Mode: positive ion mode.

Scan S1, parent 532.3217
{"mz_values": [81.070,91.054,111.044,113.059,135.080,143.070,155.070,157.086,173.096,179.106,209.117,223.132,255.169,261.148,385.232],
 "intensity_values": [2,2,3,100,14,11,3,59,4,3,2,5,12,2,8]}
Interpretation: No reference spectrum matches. Ranked ion formulas (unconfirmed): C25H46N3O9+ (100% of fragment height). Fragments with one fitting formula: 157.086 C8H13O3+, 143.070 C7H11O3+, 135.080 C9H11O+, 113.059 C6H9O2+. Observed at 4.5 min.

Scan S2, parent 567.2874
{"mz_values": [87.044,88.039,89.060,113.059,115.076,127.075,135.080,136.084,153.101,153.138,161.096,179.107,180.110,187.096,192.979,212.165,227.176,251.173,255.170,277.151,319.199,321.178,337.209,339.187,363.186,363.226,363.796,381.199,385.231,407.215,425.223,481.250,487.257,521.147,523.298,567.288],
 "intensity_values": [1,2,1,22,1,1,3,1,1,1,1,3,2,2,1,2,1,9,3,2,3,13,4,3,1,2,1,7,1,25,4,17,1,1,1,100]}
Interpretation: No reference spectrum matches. No formula scored well. Fragments with one fitting formula: 135.080 C9H11O+, 113.059 C6H9O2+, 88.039 C3H6NO2+. Observed at 4.5 min.

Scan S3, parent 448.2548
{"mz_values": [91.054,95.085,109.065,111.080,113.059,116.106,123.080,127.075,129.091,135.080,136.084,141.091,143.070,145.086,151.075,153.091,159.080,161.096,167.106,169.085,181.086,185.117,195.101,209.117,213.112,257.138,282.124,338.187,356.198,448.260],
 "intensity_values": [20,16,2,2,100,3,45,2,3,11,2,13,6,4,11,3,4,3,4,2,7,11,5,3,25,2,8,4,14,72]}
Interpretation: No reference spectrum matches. No formula scored well. Fragments with one fitting formula: 141.091 C8H13O2+, 123.080 C8H11O+, 113.059 C6H9O2+, 95.085 C7H11+, 91.054 C7H7+. Commonly read as 91.054 (benzyl or tropylium), though other structures fit. Observed at 4.1 min.

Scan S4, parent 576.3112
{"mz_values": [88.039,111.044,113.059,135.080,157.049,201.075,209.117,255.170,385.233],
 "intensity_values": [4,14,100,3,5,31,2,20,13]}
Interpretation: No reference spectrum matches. No formula scored well. Fragments with one fitting formula: 113.059 C6H9O2+, 111.044 C6H7O2+. Observed at 4.2 min.

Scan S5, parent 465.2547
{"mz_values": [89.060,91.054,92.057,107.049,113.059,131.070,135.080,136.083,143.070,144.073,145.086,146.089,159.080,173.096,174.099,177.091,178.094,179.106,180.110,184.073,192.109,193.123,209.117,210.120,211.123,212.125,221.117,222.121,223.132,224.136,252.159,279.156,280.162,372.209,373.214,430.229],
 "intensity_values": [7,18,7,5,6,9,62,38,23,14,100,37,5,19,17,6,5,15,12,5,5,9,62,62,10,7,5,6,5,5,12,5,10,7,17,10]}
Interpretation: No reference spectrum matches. No formula scored well. Fragments with one fitting formula: 145.086 C7H13O3+, 143.070 C7H11O3+, 135.080 C9H11O+, 131.070 C6H11O3+, 91.054 C7H7+. Commonly read as 91.054 (benzyl or tropylium), though other structures fit. Observed at 4.1 min.

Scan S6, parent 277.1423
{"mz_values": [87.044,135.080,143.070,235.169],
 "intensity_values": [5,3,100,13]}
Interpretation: Ion formula probably C16H21O4+. May be an in-source fragment. Observed at 4.1 min.

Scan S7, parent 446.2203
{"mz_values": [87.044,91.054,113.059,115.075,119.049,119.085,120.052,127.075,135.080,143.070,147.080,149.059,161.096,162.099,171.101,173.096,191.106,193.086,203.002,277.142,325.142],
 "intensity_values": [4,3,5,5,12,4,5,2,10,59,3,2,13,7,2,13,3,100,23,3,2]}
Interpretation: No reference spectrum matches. No formula scored well. Fragments with one fitting formula: 143.070 C7H11O3+, 135.080 C9H11O+, 113.059 C6H9O2+. Observed at 4.4 min.

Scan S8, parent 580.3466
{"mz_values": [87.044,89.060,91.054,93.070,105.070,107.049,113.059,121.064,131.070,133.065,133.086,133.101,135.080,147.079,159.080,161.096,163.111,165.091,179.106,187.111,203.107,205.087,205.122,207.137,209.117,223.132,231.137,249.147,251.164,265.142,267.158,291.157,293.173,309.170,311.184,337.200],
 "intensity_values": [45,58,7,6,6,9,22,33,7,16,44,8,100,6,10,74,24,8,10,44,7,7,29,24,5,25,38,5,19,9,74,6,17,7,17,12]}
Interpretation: Main product ions: 267.158 C15H23O4+, 161.096 C11H13O+, 135.080 C9H11O+, 87.044 C4H7O2+. Ion formula probably C31H50NO9+. Observed at 4.7 min.

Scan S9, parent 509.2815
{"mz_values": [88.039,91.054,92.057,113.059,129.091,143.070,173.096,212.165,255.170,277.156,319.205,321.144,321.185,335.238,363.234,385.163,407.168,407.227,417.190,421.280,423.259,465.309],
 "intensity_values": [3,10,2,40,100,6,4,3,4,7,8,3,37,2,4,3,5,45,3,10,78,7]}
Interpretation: Likely formula C24H42N2O8 ([M+Na]+, ion C24H42N2NaO8+). This scan alone may not settle the call. Observed at 5.1 min.

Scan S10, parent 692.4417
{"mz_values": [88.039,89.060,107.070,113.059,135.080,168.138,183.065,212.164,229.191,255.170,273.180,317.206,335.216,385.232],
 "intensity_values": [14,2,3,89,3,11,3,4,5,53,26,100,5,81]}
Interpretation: Peaks explained: 317.206 C15H29N2O5+, 113.059 C6H9O2+. Likely formula C32H58N4O11 ([M+NH4]+, ion C32H62N5O11+). Observed at 4.5 min.

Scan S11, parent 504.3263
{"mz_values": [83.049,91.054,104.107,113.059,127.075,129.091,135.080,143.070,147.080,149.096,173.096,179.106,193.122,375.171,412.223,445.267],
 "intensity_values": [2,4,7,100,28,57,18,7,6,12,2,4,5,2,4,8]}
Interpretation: Likely formula C24H42N2O8 ([M+NH4]+, ion C24H46N3O8+). Another ion of the same compound would help confirm this. Observed at 5.1 min.

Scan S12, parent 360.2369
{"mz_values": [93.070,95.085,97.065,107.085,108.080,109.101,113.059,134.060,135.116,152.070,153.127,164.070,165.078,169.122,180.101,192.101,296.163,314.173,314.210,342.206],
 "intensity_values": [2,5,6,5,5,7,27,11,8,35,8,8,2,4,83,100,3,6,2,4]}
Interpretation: Main product ions: 192.101 C11H14NO2+, 180.101 C10H14NO2+, 152.070 C8H10NO2+. Ion formula probably C18H34NO6+. Observed at 5.1 min.

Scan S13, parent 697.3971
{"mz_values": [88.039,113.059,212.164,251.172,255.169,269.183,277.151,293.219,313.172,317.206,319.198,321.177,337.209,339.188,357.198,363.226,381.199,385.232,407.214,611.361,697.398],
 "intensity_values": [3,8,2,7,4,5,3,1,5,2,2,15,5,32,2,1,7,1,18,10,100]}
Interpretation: Assigned ions: 339.188 C15H28N2NaO5+, 251.172 C12H24N2NaO2+, 113.059 C6H9O2+. Ion formula probably C32H58N4NaO11+. Observed at 4.5 min.

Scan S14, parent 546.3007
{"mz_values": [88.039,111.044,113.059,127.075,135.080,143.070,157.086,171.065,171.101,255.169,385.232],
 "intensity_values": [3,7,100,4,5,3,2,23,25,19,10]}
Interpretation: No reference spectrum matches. Ranked ion formulas (unconfirmed): C25H44N3O10+ (100% of fragment height). Fragments with one fitting formula: 171.101 C9H15O3+, 171.065 C8H11O4+, 113.059 C6H9O2+, 111.044 C6H7O2+. Observed at 4.6 min.

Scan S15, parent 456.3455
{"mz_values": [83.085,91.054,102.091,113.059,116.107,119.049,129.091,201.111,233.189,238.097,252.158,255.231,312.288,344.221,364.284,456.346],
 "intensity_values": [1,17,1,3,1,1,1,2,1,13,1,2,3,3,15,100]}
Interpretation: Main product ions: 364.284 C22H38NO3+, 344.221 C21H30NO3+, 312.288 C19H38NO2+, 255.231 C16H31O2+, 113.059 C6H9O2+, 91.054 C7H7+. Likely formula C29H46NO3 ([M]+, ion C29H46NO3+). Observed at 5.1 min.
Chance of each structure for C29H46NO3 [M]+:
- 0.21 CC(C)(C)CC(C)(C)c1ccc(OCCOCCOCC[N+](C)(C)Cc2ccccc2)cc1 (in silico)
- 0.79 other

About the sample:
Source: Homo sapiens
Instrument: Q Exactive
Clinical group: no disease reported
Extract: methanol-water (1:1)
Method: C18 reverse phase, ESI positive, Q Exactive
Material: tooth powder
Project: phase2 1000 teeth
Keywords: Teeth, Stains
Repository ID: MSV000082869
